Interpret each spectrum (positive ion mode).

{"spectrum": "S1", "precursor": 591.2043, "charge": "1+", "moz": [50.9440,171.0429,219.0626,228.1500,232.0703,333.0143,337.1116,337.1457,351.1044,365.1184,381.1138,409.8322,429.1506,490.5271,591.2029], "intensity": [2,3,6,3,18,4,6,5,15,9,5,3,13,3,100], "annotation": ["","","C10H12NaO4+","C16H20O+•","C11H13NaO4+•","","","C12H26NaO9+","C15H20NaO8+","","","","C21H26NaO8+","","C27H36NaO13+ (precursor)"]}
Assignment: [M+Na]+ of C27H36O13; a weak lead is Citrusin B, COc1cc(C(O)C(CO)Oc2c(OC)cc(C=CCO)cc2OC)ccc1OC1OC(CO)C(O)C(O)C1O or something close to it. Elutes at 250 s.
Chance of each structure for C27H36O13 [M+Na]+: Citrusin B, COc1cc(C(O)C(CO)Oc2c(OC)cc(C=CCO)cc2OC)ccc1OC1OC(CO)C(O)C(O)C1O (0.57); none of these (0.43)

{"spectrum": "S2", "precursor": 487.2149, "charge": "1+", "moz": [139.1760,177.1963,247.1434,279.0767,307.2114,333.0785,335.0939,370.9210,487.2138], "intensity": [2,2,2,2,2,73,18,2,100], "annotation": ["","","","","","C11H18NaO10+","C11H20NaO10+","","C21H36NaO11+ (precursor)"]}
Assignment: Ion formula probably C21H36NaO11+. Elutes at 256 s.
Chance of each structure for C21H36O11 [M+Na]+: C=CC(C)(CCC=C(C)CO)OC1OC(COC2OCC(O)C(O)C2O)C(O)C(O)C1O (0.13); none of these (0.87)

{"spectrum": "S3", "precursor": 497.3100, "charge": "1+", "moz": [69.0704,81.0702,97.0649,99.0807,107.0856,125.0961,127.1117,143.1063,165.1268,189.0908,201.1272,207.1011,269.1521,281.1523,283.1687,299.1634,309.1837,311.1967,343.2251,351.1945,369.2057,387.2167,407.2579,425.2683,443.2785,461.2905,479.3009,497.3099], "intensity": [13,16,11,23,9,41,11,31,13,12,9,11,19,23,19,13,10,15,17,50,36,10,41,73,55,19,9,100], "annotation": ["C5H9+","C6H9+","C6H9O+","C6H11O+","C8H11+","C8H13O+","C8H15O+","C8H15O2+","C11H17O+","C12H13O2+","C14H17O+","C12H15O3+","","","","","","","","","","","C27H35O3+ (H10O5 lost)","C27H37O4+ (H8O4 lost)","C27H39O5+ (3 H2O lost)","C27H41O6+ (2 H2O lost)","C27H43O7+ (H2O lost)","C27H45O8+ (precursor)"]}
Assignment: Ion C27H45O8+, likely [M+H]+ of C27H44O8; structure open. Elutes at 265 s.
Chance of each structure for C27H44O8 [M+H]+: Turkesterone, CC(C)(O)CCC(O)C(C)(O)C1CCC2(O)C3=CC(=O)C4CC(O)C(O)CC4(C)C3C(O)CC12C (0.10); CC(C)(O)CCC(O)C(C)(O)C1CCC2(O)C3=CC(=O)C4(O)CC(O)C(O)CC4(C)C3CCC12C (0.06); none of these (0.84)

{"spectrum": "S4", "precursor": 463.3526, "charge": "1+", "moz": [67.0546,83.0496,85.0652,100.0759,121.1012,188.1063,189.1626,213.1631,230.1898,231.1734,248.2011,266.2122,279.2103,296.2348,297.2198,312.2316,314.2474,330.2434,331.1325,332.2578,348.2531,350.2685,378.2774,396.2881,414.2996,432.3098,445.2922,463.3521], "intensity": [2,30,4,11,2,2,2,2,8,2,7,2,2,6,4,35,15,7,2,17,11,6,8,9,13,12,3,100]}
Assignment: Formula candidates: C27H47N2O4+, score 0.60. Top candidate: [M+H]+ of C27H46N2O4. Assuming C27H47N2O4+: main product ions: 432.3098 C26H42NO4+, 414.2996 C26H40NO3+, 350.2685 C21H36NO3+, 348.2531 C21H34NO3+, 332.2578 C21H34NO2+, 330.2434 C21H32NO2+, 314.2474 C21H32NO+, 266.2122 C16H28NO2+, 248.2011 C16H26NO+, 231.1734 C16H23O+, 230.1898 C16H24N+, 213.1631 C16H21+, 188.1063 C12H14NO+, 121.1012 C9H13+, 100.0759 C5H10NO+, 85.0652 C5H9O+, 83.0496 C5H7O+, 67.0546 C5H7+. Precursor loses CH5N to 432.3098. Elutes at 250 s.

{"spectrum": "S5", "precursor": 570.2540, "charge": "1+", "moz": [151.0755,153.0549,163.0755,167.0699,177.0913,181.0856,189.0909,207.1011,219.1013,257.1180,285.1113,305.1377,311.1273,315.1216,317.1377,329.1388,331.1535,343.1119,343.1532,361.1639], "intensity": [2,2,3,11,2,31,26,9,3,4,11,2,5,7,25,3,6,2,26,100], "annotation": ["","","","C9H11O3+","","C10H13O3+","C12H13O2+","C12H15O3+","","","C17H17O4+","","C19H19O4+","C18H19O5+","C18H21O5+","","C19H23O5+","","C20H23O5+","C20H25O6+"]}
Assignment: [M+NH4]+ of C27H36O12; a weak lead is COc1cc(C2Oc3c(OC)cc(CCCO)cc3C2COC2OC(CO)C(O)C(O)C2O)cc(OC)c1O or something close to it. Class: 2-arylbenzofuran flavonoids. Elutes at 267 s.

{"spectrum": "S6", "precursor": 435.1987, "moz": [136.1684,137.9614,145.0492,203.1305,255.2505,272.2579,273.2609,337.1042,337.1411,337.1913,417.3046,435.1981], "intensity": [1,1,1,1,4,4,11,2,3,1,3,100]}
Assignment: The ion is C21H32NaO8+. Another ion of the same compound would help confirm this. Elutes at 248 s.

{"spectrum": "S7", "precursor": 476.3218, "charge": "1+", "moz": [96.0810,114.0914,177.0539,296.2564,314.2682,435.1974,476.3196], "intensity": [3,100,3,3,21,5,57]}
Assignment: Formula candidates: C24H46NO8+, score 0.38. Precursor loses C6H10O5 to 314.2682. Small ions: 114.0914 C6H12NO+. Elutes at 262 s.

{"spectrum": "S8", "precursor": 564.3373, "charge": "1+", "moz": [55.9815,69.0342,85.0287,109.0284,114.0916,127.0389,187.0595,277.0702,280.2635,298.2732,316.2837,358.2930,444.4910,452.2822,484.3213,502.3374,520.3472,546.3211,564.3365], "intensity": [3,3,13,6,6,12,3,3,20,54,75,3,3,3,3,14,42,4,100], "annotation": ["","C4H5O+","C4H5O2+","C6H5O2+","C6H12NO+","C6H7O3+","","","C18H34NO+","C18H36NO2+","C18H38NO3+","","","","","C26H48NO8+ (CH2O3 lost)","C26H50NO9+ (CO2 lost)","","C27H50NO11+ (precursor)"]}
Assignment: Ion formula probably C27H50NO11+. Elutes at 274 s.

{"spectrum": "S9", "precursor": 943.6124, "charge": "1+", "moz": [81.0704,99.0807,109.1008,125.0963,127.1117,143.1065,175.8974,190.1922,196.2078,283.1691,298.7217,299.1661,301.1791,303.1961,329.2107,353.2100,371.2195,409.2726,427.2840,435.9315,445.2931,463.3042,470.9816,694.5311,808.1437], "intensity": [6,16,4,7,5,16,3,3,3,6,3,4,100,20,9,9,7,36,60,4,15,66,3,3,4], "annotation": ["C6H9+","C6H11O+","C8H13+","C8H13O+","C8H15O+","C8H15O2+","","","","C19H23O2+","","","C19H25O3+","C19H27O3+","C21H29O3+","C23H29O3+","","C27H37O3+","C27H39O4+","","","C27H43O6+","","",""]}
Assignment: Ion formula probably C54H87O13+. Another ion of the same compound would help confirm this. Elutes at 264 s.

{"spectrum": "S10", "precursor": 477.3680, "charge": "1+", "moz": [83.0496,85.0652,100.0759,177.1637,188.1071,202.1221,213.1629,228.1378,230.1898,231.1749,248.2000,266.2119,279.2103,296.2362,297.2207,312.2314,314.2468,315.2717,330.2423,332.2576,348.2527,350.2679,378.2784,396.2890,414.2995,432.3100,477.3680], "intensity": [10,1,3,1,1,1,1,1,3,1,2,1,1,2,1,13,6,1,2,7,3,2,2,3,6,5,100], "annotation": ["C5H7O+","C5H9O+","C5H10NO+","C13H21+","C12H14NO+","C13H16NO+","C16H21+","C15H18NO+","C16H24N+","C16H23O+","C16H26NO+","C16H28NO2+","","","","","C21H32NO+","","C21H32NO2+","C21H34NO2+","C21H34NO3+","C21H36NO3+","C26H36NO+ (C2H13NO3 lost)","C26H38NO2+ (C2H11NO2 lost)","C26H40NO3+ (C2H9NO lost)","C26H42NO4+ (C2H7N lost)","C28H49N2O4+ (precursor)"]}
Assignment: Ion formula probably C28H49N2O4+. Elutes at 254 s.

{"spectrum": "S11", "precursor": 526.3220, "charge": "1+", "moz": [57.0343,69.0342,73.0290,85.0288,87.0444,95.0858,97.0287,97.1015,109.1011,115.0391,123.1169,127.0387,133.0494,137.1322,145.0494,150.0762,163.0600,166.8251,179.1793,197.1895,223.0597,241.0684,259.0813,293.9295,295.1013,333.3184,359.2419,449.4392], "intensity": [6,20,37,68,8,23,76,8,35,93,53,37,61,17,75,10,34,7,100,97,9,7,15,6,7,8,11,6], "annotation": ["C3H5O+","C4H5O+","C3H5O2+","C4H5O2+","C4H7O2+","C7H11+","C5H5O2+","C7H13+","C8H13+","C5H7O3+","C9H15+","C6H7O3+","C5H9O4+","C10H17+","C6H9O4+","C5H12NO4+","C6H11O5+","","C13H23+","C13H25O+","C11H11O5+","","C11H15O7+","","C11H19O9+","","C19H35O6+",""]}
Assignment: [M+NH4]+ of C24H44O11; a weak lead is CC(O)CCC1C(C)CC(OC2OC(COC3OCC(O)(CO)C3O)C(O)C(O)C2O)CC1(C)C or something close to it. Elutes at 271 s.

{"spectrum": "S12", "precursor": 586.2490, "charge": "1+", "moz": [93.0339,121.0650,125.0595,149.0596,153.0905,161.0595,177.0544,181.0855,191.0700,193.0855,209.0805], "intensity": [4,3,2,14,6,7,20,20,13,7,100], "annotation": ["C6H5O+","","","C9H9O2+","C9H13O2+","C10H9O2+","C10H9O3+","C10H13O3+","C11H11O3+","C11H13O3+","C11H13O4+"]}
Assignment: [M+NH4]+ of C27H36O13; a weak lead is Citrusin B, COc1cc(C(O)C(CO)Oc2c(OC)cc(C=CCO)cc2OC)ccc1OC1OC(CO)C(O)C(O)C1O or something close to it. Elutes at 249 s.
Chance of each structure for C27H36O13 [M+NH4]+: Citrusin B, COc1cc(C(O)C(CO)Oc2c(OC)cc(C=CCO)cc2OC)ccc1OC1OC(CO)C(O)C(O)C1O (0.30); Guaiacylglycerol beta-sinapyl ether 7-O-glucoside, COc1cc(C(OC2OC(CO)C(O)C(O)C2O)C(CO)Oc2c(OC)cc(C=CCO)cc2OC)ccc1O (0.11); COc1cc(C(O)C(CO)Oc2c(OC)cc(C=CCOC3OC(CO)C(O)C(O)C3O)cc2OC)ccc1O (0.03); none of these (0.56)

{"spectrum": "S13", "precursor": 462.1970, "moz": [69.0341,73.0290,83.0492,85.0291,97.0287,100.0761,115.0390,120.8865,127.0387,133.0495,144.0647,145.0495,150.0760,151.0751,163.0600,163.0741,180.0870,276.2289,282.2784,300.1233,300.2184,300.2892,317.2659,381.2957,399.3072,417.3189], "intensity": [11,48,7,20,32,14,51,3,18,12,5,20,8,100,4,4,6,4,8,4,4,24,8,25,9,13], "annotation": ["C4H5O+","C3H5O2+","C5H7O+","C4H5O2+","C5H5O2+","","C5H7O3+","","C6H7O3+","C5H9O4+","","C6H9O4+","C5H12NO4+","C9H11O2+","C6H11O5+","","C6H14NO5+","","","C17H18NO4+","","","","","",""]}
Assignment: [M+NH4]+ of C20H28O11; a weak lead is C=CCc1ccc(O)c(OC2OC(COC3OCC(O)C(O)C3O)C(O)C(O)C2O)c1 or something close to it. Class: Organooxygen compounds. Elutes at 271 s.
Chance of each structure for C20H28O11 [M+NH4]+: Forsythenside L, C=CCc1ccc(OC2OC(COC3OCC(O)C(O)C3O)C(O)C(O)C2O)c(O)c1 (0.11); C=CCc1ccc(O)c(OC2OC(COC3OCC(O)C(O)C3O)C(O)C(O)C2O)c1 (0.11); none of these (0.78)

{"spectrum": "S14", "precursor": 602.2801, "charge": "1+", "moz": [151.0752,161.0598,163.0750,167.0700,177.0913,179.0699,181.0858,187.0758,193.0856,233.1173,237.1120,251.1283,323.1271,355.1537,387.1791,405.1900], "intensity": [6,3,24,100,6,7,8,3,32,7,6,4,5,28,20,33], "annotation": ["C9H11O2+","","C10H11O2+","C9H11O3+","C11H13O2+","C10H11O3+","C10H13O3+","","C11H13O3+","C14H17O3+","C13H17O4+","C14H19O4+","C20H19O4+","","","C22H29O7+"]}
Assignment: [M+NH4]+ of C28H40O13; a weak lead is COc1cc(CC(CO)C(COC2OC(CO)C(O)C(O)C2O)Cc2cc(OC)c(O)c(OC)c2)cc(OC)c1O or something close to it. Elutes at 258 s.
Chance of each structure for C28H40O13 [M+NH4]+: COc1cc(CC(CO)C(COC2OC(CO)C(O)C(O)C2O)Cc2cc(OC)c(O)c(OC)c2)cc(OC)c1O (0.23); COCC(Cc1cc(OC)c(O)c(OC)c1)C(COC1OC(CO)C(O)C(O)C1O)Cc1cc(O)c(O)c(OC)c1 (0.04); COc1cc(CC(CO)C(CO)Cc2cc(OC)c(OC3OC(CO)C(O)C(O)C3O)c(OC)c2)cc(OC)c1O (0.03); none of these (0.70)

{"spectrum": "S15", "precursor": 448.1964, "charge": "1+", "moz": [60.0451,82.0655,85.0287,86.0603,118.1010,167.0703,168.0774,173.0600,181.0492,205.0851,217.0855,266.1388,268.2292,268.2626,286.2396,286.2740,448.1963], "intensity": [20,26,8,6,6,47,9,15,10,15,9,7,7,10,10,23,100], "annotation": ["C2H6NO+","C5H8N+","C4H5O2+","C4H8NO+","","C9H11O3+","C9H12O3+•","C11H9O2+","C9H9O4+","C12H13O3+","C13H13O3+","C14H20NO4+","","","","","C23H30NO8+ (precursor)"]}
Assignment: Ion C23H30NO8+, likely [M+H]+ of C23H29NO8; structure open. Class: Isoquinolines and derivatives. A better scan would help confirm this. Elutes at 252 s.

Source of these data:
Source: Zamioculcas zamiifolia
Acquired on: Orbitrap Fusion
Study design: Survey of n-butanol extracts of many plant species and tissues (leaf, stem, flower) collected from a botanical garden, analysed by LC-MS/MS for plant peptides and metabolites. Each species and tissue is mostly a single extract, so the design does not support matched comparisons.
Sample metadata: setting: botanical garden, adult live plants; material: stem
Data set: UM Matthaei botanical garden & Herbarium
